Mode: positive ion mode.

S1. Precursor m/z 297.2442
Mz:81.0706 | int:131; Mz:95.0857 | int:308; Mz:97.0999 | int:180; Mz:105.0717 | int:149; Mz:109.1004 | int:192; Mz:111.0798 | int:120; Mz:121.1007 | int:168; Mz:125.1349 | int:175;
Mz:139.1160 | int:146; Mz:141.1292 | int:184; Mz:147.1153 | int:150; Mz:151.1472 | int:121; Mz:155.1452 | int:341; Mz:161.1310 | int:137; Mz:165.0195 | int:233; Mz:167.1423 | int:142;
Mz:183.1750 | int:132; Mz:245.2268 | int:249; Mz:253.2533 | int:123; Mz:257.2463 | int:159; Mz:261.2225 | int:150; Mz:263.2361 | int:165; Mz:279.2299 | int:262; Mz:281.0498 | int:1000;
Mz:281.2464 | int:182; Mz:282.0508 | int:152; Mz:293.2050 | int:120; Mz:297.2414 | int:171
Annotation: Composition C18H33O3+; not identified further. It comes off at 9.9 min.

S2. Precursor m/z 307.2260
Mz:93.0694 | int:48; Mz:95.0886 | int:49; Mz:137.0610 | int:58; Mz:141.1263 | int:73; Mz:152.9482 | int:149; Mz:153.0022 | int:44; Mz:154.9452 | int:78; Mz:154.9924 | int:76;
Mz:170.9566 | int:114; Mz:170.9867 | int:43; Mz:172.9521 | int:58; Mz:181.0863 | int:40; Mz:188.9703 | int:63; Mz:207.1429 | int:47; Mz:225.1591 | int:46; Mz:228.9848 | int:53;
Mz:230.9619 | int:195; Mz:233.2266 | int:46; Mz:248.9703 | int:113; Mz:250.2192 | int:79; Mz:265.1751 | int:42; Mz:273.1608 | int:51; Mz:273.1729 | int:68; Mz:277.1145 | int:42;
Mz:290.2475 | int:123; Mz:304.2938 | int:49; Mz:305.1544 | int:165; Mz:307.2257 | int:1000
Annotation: Fragments with one fitting formula: 93.0694 C7H9+. No confident formula. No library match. It comes off at 10.2 min.

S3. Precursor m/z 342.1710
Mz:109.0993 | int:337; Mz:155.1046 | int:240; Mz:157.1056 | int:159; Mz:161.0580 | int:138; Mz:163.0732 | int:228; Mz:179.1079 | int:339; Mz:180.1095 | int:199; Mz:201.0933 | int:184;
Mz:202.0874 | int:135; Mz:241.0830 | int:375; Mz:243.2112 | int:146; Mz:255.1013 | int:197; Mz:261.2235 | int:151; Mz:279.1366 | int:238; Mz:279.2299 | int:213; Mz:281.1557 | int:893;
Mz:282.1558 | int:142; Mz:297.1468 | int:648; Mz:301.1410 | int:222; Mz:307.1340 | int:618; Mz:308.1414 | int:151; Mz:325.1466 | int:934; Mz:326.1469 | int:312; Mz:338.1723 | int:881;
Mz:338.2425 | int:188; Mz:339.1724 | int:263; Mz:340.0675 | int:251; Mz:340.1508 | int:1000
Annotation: Best ion formula, uncertain: C20H24NO4+. Much of the strong signal is not assigned to this ion. It comes off at 10.3 min.

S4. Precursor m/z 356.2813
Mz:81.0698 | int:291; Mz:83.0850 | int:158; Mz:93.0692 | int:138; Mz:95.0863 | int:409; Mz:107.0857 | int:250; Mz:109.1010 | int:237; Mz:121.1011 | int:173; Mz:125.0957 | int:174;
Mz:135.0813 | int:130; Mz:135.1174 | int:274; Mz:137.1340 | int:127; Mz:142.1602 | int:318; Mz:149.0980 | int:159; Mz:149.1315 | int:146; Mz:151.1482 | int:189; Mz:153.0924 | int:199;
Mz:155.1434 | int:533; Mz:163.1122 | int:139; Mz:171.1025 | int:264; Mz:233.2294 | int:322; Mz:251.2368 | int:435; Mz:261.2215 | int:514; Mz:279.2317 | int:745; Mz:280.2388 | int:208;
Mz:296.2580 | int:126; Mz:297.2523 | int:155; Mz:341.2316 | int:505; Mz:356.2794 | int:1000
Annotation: Best ion formula, uncertain: C20H38NO4+. (p = 0.50). It comes off at 10.4 min.
Assigned peaks: 81.0698 C6H9+; 83.0850 C6H11+; 93.0692 C7H9+; 95.0863 C7H11+; 107.0857 C8H11+; 109.1010 C8H13+; 121.1011 C9H13+; 125.0957 C8H13O+; 135.0813 C9H11O+; 135.1174 C10H15+; 142.1602 C9H20N+; 151.1482 C11H19+; 155.1434 C10H19O+; 163.1122 C11H15O+ (loss of C9H23NO3); 171.1025 C9H15O3+ (loss of C11H23NO); 251.2368 C17H31O+ (loss of C3H7NO3); 261.2215 C18H29O+ (loss of C2H9NO3); 279.2317 C18H31O2+ (loss of C2H7NO2); 296.2580 C18H34NO2+ (loss of C2H4O2); 356.2794 C20H38NO4+ precursor

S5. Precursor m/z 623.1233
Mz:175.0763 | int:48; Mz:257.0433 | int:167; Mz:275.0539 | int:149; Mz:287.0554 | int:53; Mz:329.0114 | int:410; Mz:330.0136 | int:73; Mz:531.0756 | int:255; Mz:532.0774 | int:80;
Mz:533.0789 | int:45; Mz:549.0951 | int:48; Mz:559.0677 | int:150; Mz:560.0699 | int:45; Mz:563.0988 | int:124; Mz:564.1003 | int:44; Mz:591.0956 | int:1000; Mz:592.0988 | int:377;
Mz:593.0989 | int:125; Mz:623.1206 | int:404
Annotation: Precursor loses CH4O to 591.0956, C2H4O2 to 563.0988. No confident formula. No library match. It comes off at 10.4 min.

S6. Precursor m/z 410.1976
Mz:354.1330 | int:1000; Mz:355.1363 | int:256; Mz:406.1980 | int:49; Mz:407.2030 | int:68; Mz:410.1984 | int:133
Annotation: Precursor loses C4H8 to 354.1330. Tentative formulas, best first: C24H28NO5+ (38% of fragment height). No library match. It comes off at 10.4 min.

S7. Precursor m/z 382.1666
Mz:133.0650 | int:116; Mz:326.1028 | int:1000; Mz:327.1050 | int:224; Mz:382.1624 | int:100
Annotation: Best ion formula, uncertain: C22H24NO5+. (p = 0.56). It comes off at 10.8 min.
Assigned peaks: 133.0650 C9H9O+; 326.1028 C18H16NO5+ (loss of C4H8); 382.1624 C22H24NO5+ precursor

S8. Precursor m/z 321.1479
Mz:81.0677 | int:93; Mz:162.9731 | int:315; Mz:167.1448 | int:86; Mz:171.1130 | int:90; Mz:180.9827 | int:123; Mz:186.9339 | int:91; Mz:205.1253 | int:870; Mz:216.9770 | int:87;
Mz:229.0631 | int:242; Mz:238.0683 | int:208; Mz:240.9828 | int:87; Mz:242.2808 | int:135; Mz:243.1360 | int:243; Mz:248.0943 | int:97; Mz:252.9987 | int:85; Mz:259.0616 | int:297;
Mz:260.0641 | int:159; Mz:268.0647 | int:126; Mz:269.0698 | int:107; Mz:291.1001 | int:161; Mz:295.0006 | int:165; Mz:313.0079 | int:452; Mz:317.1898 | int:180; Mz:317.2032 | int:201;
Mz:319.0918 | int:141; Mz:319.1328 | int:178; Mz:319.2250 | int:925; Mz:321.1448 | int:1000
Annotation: Composition C19H22NaO3+; not identified further. This ion alone may not settle the call. Much of the strong signal is not assigned to this ion. It comes off at 11.6 min.

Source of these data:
Instrument: Maxis II HD Bruker q-TOF
Preparation in this study: Natural product library plate 15 injected at 5 or 10 uL; Bruker Maxis II HD q-TOF, data-dependent MS/MS with varied filtering windows.
This injection: method: filtering window 8 Da; material: NIH natural products library plate 15
Title: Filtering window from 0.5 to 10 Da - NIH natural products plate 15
Keywords: Spectral libraries, Filtering windows, NIH
Accession: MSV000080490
